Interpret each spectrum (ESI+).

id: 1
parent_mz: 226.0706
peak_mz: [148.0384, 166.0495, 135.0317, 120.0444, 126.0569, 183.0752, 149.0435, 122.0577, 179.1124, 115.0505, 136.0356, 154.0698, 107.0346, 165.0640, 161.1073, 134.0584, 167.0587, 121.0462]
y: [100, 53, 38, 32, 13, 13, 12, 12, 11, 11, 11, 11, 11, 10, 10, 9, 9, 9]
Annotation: Likely formula C10H11NO5 ([M+H]+, ion C10H12NO5+). (p = 0.75). RT = 165 s.
Assigned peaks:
- 107.0346 C3H7O4+
- 120.0444 C7H6NO+
- 126.0569 C6H8NO2+
- 134.0584 C8H8NO+
- 148.0384 C8H6NO2+
- 166.0495 C8H8NO3+

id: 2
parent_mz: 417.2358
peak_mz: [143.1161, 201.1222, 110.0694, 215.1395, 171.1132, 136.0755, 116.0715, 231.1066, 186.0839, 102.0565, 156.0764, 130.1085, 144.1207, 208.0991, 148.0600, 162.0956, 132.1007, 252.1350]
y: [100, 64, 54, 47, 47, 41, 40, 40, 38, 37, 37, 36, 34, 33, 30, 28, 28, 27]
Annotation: Low-mass fragments fit 116.0715 C5H10NO2+, 102.0565 C4H8NO2+. RT = 166 s

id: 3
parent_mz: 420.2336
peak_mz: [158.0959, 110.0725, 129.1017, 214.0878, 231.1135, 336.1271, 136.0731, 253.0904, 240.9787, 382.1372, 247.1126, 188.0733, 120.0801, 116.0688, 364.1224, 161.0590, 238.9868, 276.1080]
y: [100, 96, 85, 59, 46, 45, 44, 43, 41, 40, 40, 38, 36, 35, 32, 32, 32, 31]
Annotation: Low-mass fragments fit 116.0688 C5H10NO2+. RT = 175 s

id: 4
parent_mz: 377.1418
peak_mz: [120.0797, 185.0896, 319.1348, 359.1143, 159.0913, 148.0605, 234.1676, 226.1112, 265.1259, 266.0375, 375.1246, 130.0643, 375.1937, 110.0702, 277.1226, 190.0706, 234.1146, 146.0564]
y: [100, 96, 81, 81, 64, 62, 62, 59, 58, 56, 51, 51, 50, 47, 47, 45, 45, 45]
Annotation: [M+H]+ of C17H20N4O6; a weak lead is Riboflavin, Cc1cc2nc3c(=O)[nH]c(=O)nc-3n(CC(O)C(O)C(O)CO)c2cc1C or something close to it. A better scan would help confirm this. (p = 0.63). RT = 182 s.
Ranked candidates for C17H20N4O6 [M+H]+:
- Riboflavin, Cc1cc2nc3c(=O)[nH]c(=O)nc-3n(CC(O)C(O)C(O)CO)c2cc1C: 35%
- Cc1ccc2c(nc3c(=O)[nH]c(=O)nc-3n2CC(O)C(O)C(O)CO)c1C: 5%
- other: 60%
Assigned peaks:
- 110.0702 C5H8N3+
- 120.0797 C8H10N+
- 130.0643 C9H8N+
- 146.0564 C4H8N3O3+
- 148.0605 C5H10NO4+
- 159.0913 C10H11N2+
- 190.0706 C7H12NO5+
- 234.1146 C13H16NO3+

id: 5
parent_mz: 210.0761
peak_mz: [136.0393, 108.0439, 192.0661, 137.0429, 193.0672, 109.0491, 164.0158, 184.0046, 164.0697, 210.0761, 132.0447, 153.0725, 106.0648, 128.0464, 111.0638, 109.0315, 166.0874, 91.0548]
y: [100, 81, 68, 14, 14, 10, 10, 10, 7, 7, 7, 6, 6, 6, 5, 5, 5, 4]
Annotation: Likely 2-hydroxy-5-(propanoylamino)benzoic acid, CCC(=O)Nc1ccc(O)c(C(=O)O)c1 (C10H11NO4, [M+H]+). (p = 0.76). RT = 183 s.
Ranked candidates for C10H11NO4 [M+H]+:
- 2-hydroxy-5-(propanoylamino)benzoic acid, CCC(=O)Nc1ccc(O)c(C(=O)O)c1: 76%
- other: 24%
Assigned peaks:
- 91.0548 C7H7+
- 106.0648 C7H8N+
- 108.0439 C6H6NO+
- 132.0447 C8H6NO+
- 136.0393 C7H6NO2+
- 164.0697 C9H10NO2+
- 166.0874 C9H12NO2+
- 192.0661 C10H10NO3+
- 210.0761 C10H12NO4+ (precursor)

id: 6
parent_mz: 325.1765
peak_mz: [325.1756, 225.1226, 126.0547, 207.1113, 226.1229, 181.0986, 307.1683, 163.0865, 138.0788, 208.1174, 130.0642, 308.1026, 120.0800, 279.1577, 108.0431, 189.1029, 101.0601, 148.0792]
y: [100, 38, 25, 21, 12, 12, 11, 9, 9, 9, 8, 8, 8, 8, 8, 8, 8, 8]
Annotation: Ranked ion formulas (unconfirmed): C16H25N2O5+ (score 0.56, explains 87%). If right, neutral C16H24N2O5, [M+H]+. Under C16H25N2O5+: fragments: 307.1683 C16H23N2O4+, 226.1229 C15H16NO+, 225.1226 C11H17N2O3+, 207.1113 C11H15N2O2+, 189.1029 C11H13N2O+, 181.0986 C9H13N2O2+, 163.0865 C9H11N2O+, 130.0642 C9H8N+, 126.0547 C6H8NO2+, 120.0800 C8H10N+, 108.0431 C6H6NO+, 101.0601 C5H9O2+. Neutral losses: H2O to 307.1683. RT = 183 s

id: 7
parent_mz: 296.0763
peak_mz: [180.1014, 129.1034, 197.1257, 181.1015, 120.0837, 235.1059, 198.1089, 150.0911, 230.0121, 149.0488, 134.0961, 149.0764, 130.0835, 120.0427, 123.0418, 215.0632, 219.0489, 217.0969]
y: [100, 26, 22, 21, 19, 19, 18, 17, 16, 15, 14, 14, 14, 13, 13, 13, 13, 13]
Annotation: Composition C13H14NO7+; not identified further. Another ion of the same compound would help confirm this. Some main peaks are unassigned, so the spectrum may be mixed. RT = 186 s

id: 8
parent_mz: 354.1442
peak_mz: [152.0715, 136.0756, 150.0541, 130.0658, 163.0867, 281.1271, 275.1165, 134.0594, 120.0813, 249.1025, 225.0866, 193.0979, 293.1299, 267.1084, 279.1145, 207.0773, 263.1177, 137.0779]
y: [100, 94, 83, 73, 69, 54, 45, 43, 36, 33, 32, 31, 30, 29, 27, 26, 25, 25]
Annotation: Likely formula C19H19N3O4 ([M+H]+, ion C19H20N3O4+). A better scan would help confirm this. (p = 0.73). RT = 188 s.
Ranked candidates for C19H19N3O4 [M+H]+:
- Cc1ncc(CO)c(C2NC(C(=O)O)Cc3c2[nH]c2ccccc32)c1O: 33%
- Cc1ncc(CO)c(C=NC(Cc2c[nH]c3ccccc23)C(=O)O)c1O: 7%
- other: 60%
Assigned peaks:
- 120.0813 C8H10N+
- 130.0658 C9H8N+
- 134.0594 C8H8NO+
- 136.0756 C8H10NO+
- 150.0541 C8H8NO2+
- 152.0715 C8H10NO2+
- 163.0867 C9H11N2O+
- 193.0979 C10H13N2O2+
- 207.0773 C10H11N2O3+
- 225.0866 C10H13N2O4+
- 249.1025 C16H13N2O+
- 263.1177 C17H15N2O+
- 275.1165 C18H15N2O+
- 279.1145 C17H15N2O2+
- 281.1271 C17H17N2O2+
- 293.1299 C18H17N2O2+

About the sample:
Source: Homo sapiens
Instrument: maXis
Study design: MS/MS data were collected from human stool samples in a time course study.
Material: stool
Method: maXis instrument, MS/MS
Study: Human Stool Study from Human Stool
Tags: Human, Time Course, Stool
